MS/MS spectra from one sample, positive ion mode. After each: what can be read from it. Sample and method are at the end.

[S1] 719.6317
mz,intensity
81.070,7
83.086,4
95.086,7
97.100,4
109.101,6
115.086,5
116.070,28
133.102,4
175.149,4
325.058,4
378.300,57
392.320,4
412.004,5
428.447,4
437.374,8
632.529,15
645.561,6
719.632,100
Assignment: Fragments with one fitting formula: 133.102 C10H13+, 116.070 C5H10NO2+, 115.086 C5H11N2O+, 109.101 C8H13+, 97.100 C7H13+, 95.086 C7H11+, 83.086 C6H11+, 81.070 C6H9+. No formula scored well. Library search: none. RT 11.5 min.

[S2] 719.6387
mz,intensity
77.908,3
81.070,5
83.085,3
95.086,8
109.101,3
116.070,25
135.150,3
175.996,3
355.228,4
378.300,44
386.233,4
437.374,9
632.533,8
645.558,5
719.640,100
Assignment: Fragments with one fitting formula: 116.070 C5H10NO2+, 109.101 C8H13+, 95.086 C7H11+, 83.085 C6H11+, 81.070 C6H9+. No formula scored well. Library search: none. RT 11.6 min.

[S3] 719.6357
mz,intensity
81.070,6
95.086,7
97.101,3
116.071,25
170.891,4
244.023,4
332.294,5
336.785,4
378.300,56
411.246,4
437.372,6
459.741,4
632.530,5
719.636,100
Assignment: Fragments with one fitting formula: 116.071 C5H10NO2+, 97.101 C7H13+, 95.086 C7H11+, 81.070 C6H9+. No formula scored well. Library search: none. RT 11.6 min.

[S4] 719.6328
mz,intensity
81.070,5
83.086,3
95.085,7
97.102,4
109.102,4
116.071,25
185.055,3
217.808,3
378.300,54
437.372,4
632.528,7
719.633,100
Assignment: Fragments with one fitting formula: 116.071 C5H10NO2+, 109.102 C8H13+, 97.102 C7H13+, 95.085 C7H11+, 83.086 C6H11+, 81.070 C6H9+. Formula candidates: C44H83N2O5+ 0.12. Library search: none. RT 11.6 min.

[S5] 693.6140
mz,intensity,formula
81.070,3,C6H9+
83.086,7,C6H11+
95.085,3,C7H11+
97.101,5,C7H13+
115.087,6,C5H11N2O+
116.071,30,C5H10NO2+
121.101,4,C9H13+
135.116,2,C10H15+
237.221,4,C16H29O+
306.279,3,C20H36NO+
308.294,2,C20H38NO+
324.252,6,C19H34NO3+
350.268,4,C21H36NO3+
352.284,54,C21H38NO3+
411.359,8,C24H47N2O3+
693.613,100,C42H81N2O5+ (precursor)
Assignment: Tentative composition C42H81N2O5+. The call may need more than this one scan. RT 11.6 min.

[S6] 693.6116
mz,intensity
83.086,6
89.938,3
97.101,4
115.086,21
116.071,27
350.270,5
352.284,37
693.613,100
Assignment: Fragments with one fitting formula: 116.071 C5H10NO2+, 115.086 C5H11N2O+, 97.101 C7H13+, 83.086 C6H11+. Formula candidates: C42H81N2O5+ 0.21. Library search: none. RT 11.7 min.

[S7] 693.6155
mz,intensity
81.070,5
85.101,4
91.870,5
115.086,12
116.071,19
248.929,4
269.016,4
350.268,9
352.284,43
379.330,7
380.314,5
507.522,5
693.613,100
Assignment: Fragments with one fitting formula: 116.071 C5H10NO2+, 115.086 C5H11N2O+, 85.101 C6H13+, 81.070 C6H9+. Formula candidates: C42H81N2O5+ 0.35. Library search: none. RT 11.7 min.

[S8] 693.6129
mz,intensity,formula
81.070,5,C6H9+
83.086,4,C6H11+
88.075,3,C4H10NO+
97.101,4,C7H13+
110.889,3,
115.087,12,C5H11N2O+
116.071,27,C5H10NO2+
174.040,4,C6H8NO5+
182.999,4,
210.202,3,
212.087,4,
255.228,4,
306.283,4,
350.269,7,C21H36NO3+
352.285,40,C21H38NO3+
411.358,5,C24H47N2O3+
441.350,4,
693.613,100,C42H81N2O5+ (precursor)
Assignment: Tentative composition C42H81N2O5+. The call may need more than this one scan. RT 11.7 min.

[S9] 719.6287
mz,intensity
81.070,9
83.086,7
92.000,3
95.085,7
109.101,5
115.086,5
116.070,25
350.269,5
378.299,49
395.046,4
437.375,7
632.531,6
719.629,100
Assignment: Formula candidates: C44H83N2O5+ 0.61. Under C44H83N2O5+: fragment formulas: 437.375 C26H49N2O3+, 378.299 C23H40NO3+, 350.269 C21H36NO3+, 116.070 C5H10NO2+, 115.086 C5H11N2O+, 109.101 C8H13+, 95.085 C7H11+, 83.086 C6H11+, 81.070 C6H9+. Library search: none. RT 11.7 min.

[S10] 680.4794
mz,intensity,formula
327.078,14,C18H16O4P+
383.140,30,C22H24O4P+
439.203,58,C26H32O4P+
495.265,100,C30H40O4P+
551.328,49,C34H48O4P+
607.390,51,C38H56O4P+ (C4H11N lost)
663.453,29,C42H64O4P+ (NH3 lost)
Assignment: Likely Tris(2,4-di-tert-butylphenyl)phosphate, CC(C)(C)c1ccc(OP(=O)(Oc2ccc(C(C)(C)C)cc2C(C)(C)C)Oc2ccc(C(C)(C)C)cc2C(C)(C)C)c(C(C)(C)C)c1 (C42H63O4P, [M+NH4]+). Class: Organic phosphoric acids and derivatives. RT 11.8 min.
Ranked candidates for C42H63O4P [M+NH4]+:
  Tris(2,4-di-tert-butylphenyl)phosphate, CC(C)(C)c1ccc(OP(=O)(Oc2ccc(C(C)(C)C)cc2C(C)(C)C)Oc2ccc(C(C)(C)C)cc2C(C)(C)C)c(C(C)(C)C)c1, p=0.84
  something else, p=0.16

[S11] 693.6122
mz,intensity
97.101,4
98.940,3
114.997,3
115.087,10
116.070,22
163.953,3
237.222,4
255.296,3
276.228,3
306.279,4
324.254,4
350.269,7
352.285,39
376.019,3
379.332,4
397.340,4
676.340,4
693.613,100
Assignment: Fragments with one fitting formula: 116.070 C5H10NO2+, 115.087 C5H11N2O+, 97.101 C7H13+. Formula candidates: C42H81N2O5+ 0.35. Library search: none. RT 11.8 min.

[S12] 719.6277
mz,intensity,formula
81.070,7,C6H9+
83.086,3,C6H11+
84.045,4,C4H6NO+
95.085,8,C7H11+
109.101,5,C8H13+
116.071,21,C5H10NO2+
129.066,4,C5H9N2O2+
130.050,9,C5H8NO3+
147.076,3,C5H11N2O3+
332.295,5,C22H38NO+
350.270,4,C21H36NO3+
378.300,62,C23H40NO3+
437.377,7,
719.628,100,C44H83N2O5+ (precursor)
Assignment: Tentative composition C44H83N2O5+. RT 11.9 min.

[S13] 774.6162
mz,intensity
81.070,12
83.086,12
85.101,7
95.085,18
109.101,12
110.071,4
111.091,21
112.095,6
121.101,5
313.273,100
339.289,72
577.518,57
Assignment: Fragments with one fitting formula: 111.091 C6H11N2+, 109.101 C8H13+, 95.085 C7H11+, 85.101 C6H13+, 83.086 C6H11+, 81.070 C6H9+. No formula scored well. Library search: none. RT 11.9 min.

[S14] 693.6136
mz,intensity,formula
81.070,3,C6H9+
83.086,5,C6H11+
95.085,3,C7H11+
97.101,3,C7H13+
115.087,4,C5H11N2O+
116.071,24,C5H10NO2+
121.101,3,C9H13+
135.117,2,C10H15+
237.220,2,C16H29O+
306.279,2,C20H36NO+
350.269,10,C21H36NO3+
352.284,40,C21H38NO3+
411.360,3,C24H47N2O3+
459.110,2,
693.614,100,C42H81N2O5+ (precursor)
Assignment: Tentative composition C42H81N2O5+. The call may need more than this one scan. RT 11.9 min.

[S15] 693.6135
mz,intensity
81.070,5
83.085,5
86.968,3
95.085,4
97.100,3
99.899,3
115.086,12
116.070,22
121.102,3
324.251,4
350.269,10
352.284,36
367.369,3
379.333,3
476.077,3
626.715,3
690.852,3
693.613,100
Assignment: Formula candidates: C42H81N2O5+ 0.50. Under C42H81N2O5+: fragments: 379.333 C23H43N2O2+, 367.369 C23H47N2O+, 352.284 C21H38NO3+, 350.269 C21H36NO3+, 324.251 C19H34NO3+, 121.102 C9H13+, 116.070 C5H10NO2+, 115.086 C5H11N2O+, 97.100 C7H13+, 95.085 C7H11+, 83.085 C6H11+, 81.070 C6H9+. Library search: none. RT 12.0 min.

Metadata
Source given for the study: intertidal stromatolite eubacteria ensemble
Mass spectrometer: Q Exactive
Preparation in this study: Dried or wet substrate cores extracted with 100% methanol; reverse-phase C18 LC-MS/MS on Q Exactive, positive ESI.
Run details: extract: methanol (100%); setting: Middle of pool; method: C18 reverse phase, positive ESI, Q Exactive; material: stromatolite substrate core; core depth: middle; time: day 1
Study: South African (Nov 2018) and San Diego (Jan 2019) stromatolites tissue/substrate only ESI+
